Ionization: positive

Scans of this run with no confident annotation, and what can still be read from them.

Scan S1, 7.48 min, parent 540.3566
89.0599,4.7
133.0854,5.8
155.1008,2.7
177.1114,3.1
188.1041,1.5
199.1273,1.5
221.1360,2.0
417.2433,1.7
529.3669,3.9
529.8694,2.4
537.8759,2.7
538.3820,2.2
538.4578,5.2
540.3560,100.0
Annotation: Low-mass fragments fit 89.0599 C4H9O2+.

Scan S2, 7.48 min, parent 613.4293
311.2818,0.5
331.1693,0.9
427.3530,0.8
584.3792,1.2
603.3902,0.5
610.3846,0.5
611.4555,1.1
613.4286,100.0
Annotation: Tentative composition C32H62NaO9+. This scan alone may not settle the call.

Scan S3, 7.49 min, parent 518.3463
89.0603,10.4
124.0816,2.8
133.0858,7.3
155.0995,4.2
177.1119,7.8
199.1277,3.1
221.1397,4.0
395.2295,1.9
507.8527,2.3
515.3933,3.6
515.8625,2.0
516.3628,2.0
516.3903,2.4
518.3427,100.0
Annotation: Low-mass fragments fit 133.0858 C6H13O3+.

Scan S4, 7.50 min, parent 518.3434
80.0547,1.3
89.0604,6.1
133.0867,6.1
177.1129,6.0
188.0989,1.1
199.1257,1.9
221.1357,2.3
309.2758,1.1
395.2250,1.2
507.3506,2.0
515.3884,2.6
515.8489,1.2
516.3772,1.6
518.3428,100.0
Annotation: Unknown.

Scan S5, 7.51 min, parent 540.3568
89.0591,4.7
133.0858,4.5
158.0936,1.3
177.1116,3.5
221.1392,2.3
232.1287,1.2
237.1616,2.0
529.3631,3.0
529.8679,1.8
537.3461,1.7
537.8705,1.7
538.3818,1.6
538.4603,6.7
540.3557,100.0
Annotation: Low-mass fragments fit 133.0858 C6H13O3+, 89.0591 C4H9O2+.

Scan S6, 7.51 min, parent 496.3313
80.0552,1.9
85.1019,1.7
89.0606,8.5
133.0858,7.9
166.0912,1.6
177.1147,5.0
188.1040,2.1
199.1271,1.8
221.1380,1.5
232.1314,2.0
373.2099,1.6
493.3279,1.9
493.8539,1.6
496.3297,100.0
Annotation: Low-mass fragments fit 133.0858 C6H13O3+.

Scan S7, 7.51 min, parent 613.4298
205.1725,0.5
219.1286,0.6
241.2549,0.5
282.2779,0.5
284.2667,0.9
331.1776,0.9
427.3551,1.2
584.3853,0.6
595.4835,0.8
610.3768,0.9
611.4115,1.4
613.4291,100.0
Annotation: Tentative composition C32H62NaO9+. This scan alone may not settle the call.

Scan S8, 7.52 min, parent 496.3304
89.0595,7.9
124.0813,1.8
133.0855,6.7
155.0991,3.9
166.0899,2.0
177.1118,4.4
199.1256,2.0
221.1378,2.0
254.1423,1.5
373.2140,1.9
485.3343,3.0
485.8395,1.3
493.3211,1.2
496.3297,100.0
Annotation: Low-mass fragments fit 133.0855 C6H13O3+, 89.0595 C4H9O2+.

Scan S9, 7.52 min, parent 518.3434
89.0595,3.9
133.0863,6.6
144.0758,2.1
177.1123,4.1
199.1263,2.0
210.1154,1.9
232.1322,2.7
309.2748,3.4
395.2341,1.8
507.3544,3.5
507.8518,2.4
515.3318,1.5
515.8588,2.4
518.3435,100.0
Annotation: Low-mass fragments fit 144.0758 C5H10N3O2+, 133.0863 C6H13O3+, 89.0595 C4H9O2+.

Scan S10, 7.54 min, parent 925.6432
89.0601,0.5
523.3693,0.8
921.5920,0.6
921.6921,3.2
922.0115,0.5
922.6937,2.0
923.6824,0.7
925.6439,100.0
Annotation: Tentative composition C46H94NaO16+. This ion alone may not settle the call.

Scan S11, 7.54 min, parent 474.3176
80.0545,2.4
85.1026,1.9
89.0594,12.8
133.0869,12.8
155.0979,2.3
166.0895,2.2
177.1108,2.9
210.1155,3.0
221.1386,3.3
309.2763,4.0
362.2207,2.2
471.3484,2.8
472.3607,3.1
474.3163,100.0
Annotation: Low-mass fragments fit 89.0594 C4H9O2+.

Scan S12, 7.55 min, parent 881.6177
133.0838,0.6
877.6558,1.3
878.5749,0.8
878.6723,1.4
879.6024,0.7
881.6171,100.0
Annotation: Composition C44H90NaO15+; not identified further. This ion alone may not settle the call.

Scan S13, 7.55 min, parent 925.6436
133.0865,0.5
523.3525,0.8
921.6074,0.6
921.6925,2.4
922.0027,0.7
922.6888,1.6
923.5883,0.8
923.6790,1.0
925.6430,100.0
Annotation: Tentative composition C46H94NaO16+. This ion alone may not settle the call.

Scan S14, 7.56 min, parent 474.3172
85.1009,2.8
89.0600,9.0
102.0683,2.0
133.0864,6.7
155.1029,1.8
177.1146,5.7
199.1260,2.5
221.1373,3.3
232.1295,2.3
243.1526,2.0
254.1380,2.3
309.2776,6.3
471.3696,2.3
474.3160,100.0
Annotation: Low-mass fragments fit 133.0864 C6H13O3+, 89.0600 C4H9O2+, 85.1009 C6H13+.

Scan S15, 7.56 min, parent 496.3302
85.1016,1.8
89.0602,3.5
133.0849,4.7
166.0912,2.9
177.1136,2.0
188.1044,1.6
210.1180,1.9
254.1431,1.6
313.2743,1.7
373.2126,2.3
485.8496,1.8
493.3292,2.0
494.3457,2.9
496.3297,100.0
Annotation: Low-mass fragments fit 89.0602 C4H9O2+, 85.1016 C6H13+.

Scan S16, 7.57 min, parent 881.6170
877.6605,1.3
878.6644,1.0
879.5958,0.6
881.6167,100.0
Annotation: Tentative composition C44H90NaO15+. This ion alone may not settle the call.

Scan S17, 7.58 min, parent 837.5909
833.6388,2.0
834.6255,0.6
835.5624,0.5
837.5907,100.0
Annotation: Tentative composition C42H86NaO14+. This ion alone may not settle the call.

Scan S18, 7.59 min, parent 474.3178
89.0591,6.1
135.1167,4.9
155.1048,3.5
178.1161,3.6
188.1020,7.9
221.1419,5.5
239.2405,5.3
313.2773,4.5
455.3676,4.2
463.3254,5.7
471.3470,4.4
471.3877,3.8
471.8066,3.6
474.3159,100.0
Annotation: Low-mass fragments fit 135.1167 C10H15+, 89.0591 C4H9O2+.

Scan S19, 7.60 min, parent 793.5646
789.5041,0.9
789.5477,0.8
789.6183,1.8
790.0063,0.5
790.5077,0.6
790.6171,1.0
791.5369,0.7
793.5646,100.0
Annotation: Tentative composition C40H82NaO13+. This ion alone may not settle the call.

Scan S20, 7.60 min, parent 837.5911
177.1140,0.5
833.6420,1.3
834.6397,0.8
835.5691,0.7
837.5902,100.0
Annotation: Tentative composition C42H86NaO14+. This ion alone may not settle the call.

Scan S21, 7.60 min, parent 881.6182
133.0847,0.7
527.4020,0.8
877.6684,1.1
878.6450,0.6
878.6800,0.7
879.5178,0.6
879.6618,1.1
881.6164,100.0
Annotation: Tentative composition C44H90NaO15+. This ion alone may not settle the call.

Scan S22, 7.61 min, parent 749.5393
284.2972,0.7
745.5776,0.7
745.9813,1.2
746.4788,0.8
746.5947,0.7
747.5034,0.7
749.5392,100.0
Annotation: Tentative composition C38H78NaO12+. This ion alone may not settle the call.

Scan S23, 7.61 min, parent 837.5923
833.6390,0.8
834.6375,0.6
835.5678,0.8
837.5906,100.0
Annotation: Tentative composition C42H86NaO14+. This ion alone may not settle the call.

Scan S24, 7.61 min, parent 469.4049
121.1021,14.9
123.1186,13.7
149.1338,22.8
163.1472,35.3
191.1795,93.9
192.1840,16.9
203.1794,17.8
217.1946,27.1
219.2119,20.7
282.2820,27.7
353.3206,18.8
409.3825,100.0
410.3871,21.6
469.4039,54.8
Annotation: Ion C32H53O2+, likely [M+H]+ of C32H52O2; structure open. Class: Prenol lipids.
Possible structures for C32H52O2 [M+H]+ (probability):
- beta-amyrin acetate, CC(=O)OC1CCC2(C)C(CCC3(C)C2CC=C2C4CC(C)(C)CCC4(C)CCC23C)C1(C)C 0.07
- CC(=O)OC1CCC2(C)C(CCC3(C)C2CC=C2C4C(C)C(C)CCC4(C)CCC23C)C1(C)C 0.07
- not listed 0.86
Peaks:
- m/z 163.1472 C12H19+
- m/z 191.1795 C14H23+
- m/z 203.1794 C15H23+
- m/z 217.1946 C16H25+
- m/z 353.3206 C26H41+
- m/z 409.3825 C30H49+ loss of C2H4O2
- m/z 469.4039 precursor

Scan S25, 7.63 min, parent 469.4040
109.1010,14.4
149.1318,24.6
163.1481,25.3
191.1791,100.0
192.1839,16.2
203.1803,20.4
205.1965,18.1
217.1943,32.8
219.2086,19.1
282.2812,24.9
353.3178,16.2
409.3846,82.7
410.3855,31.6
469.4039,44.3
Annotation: Composition C32H53O2+; not identified further. This scan alone may not settle the call.

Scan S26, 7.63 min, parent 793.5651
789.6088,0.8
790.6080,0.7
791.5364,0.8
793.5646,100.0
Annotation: Tentative composition C40H82NaO13+. This ion alone may not settle the call.

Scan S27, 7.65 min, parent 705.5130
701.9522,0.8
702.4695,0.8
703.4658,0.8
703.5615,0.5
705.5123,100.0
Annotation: Tentative composition C36H74NaO11+. This ion alone may not settle the call.

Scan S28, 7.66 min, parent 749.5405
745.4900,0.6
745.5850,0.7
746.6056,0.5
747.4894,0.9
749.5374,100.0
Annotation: Tentative composition C38H78NaO12+. This ion alone may not settle the call.

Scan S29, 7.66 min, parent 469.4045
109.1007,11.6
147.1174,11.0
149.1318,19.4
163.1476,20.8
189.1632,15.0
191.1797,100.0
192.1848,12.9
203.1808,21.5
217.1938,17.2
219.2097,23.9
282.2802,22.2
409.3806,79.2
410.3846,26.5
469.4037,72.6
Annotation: Ion C32H53O2+, likely [M+H]+ of C32H52O2; structure open. Class: Prenol lipids.
Possible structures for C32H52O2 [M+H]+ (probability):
- beta-amyrin acetate, CC(=O)OC1CCC2(C)C(CCC3(C)C2CC=C2C4CC(C)(C)CCC4(C)CCC23C)C1(C)C 0.10
- CC(=O)OC1CCC2(C)C(CCC3(C)C2CC=C2C4C(C)C(C)CCC4(C)CCC23C)C1(C)C 0.08
- not listed 0.82
Peaks:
- m/z 109.1007 C8H13+
- m/z 147.1174 C11H15+
- m/z 149.1318 C11H17+
- m/z 163.1476 C12H19+
- m/z 189.1632 C14H21+
- m/z 191.1797 C14H23+
- m/z 217.1938 C16H25+
- m/z 219.2097 C16H27+
- m/z 409.3806 C30H49+ loss of C2H4O2
- m/z 469.4037 precursor
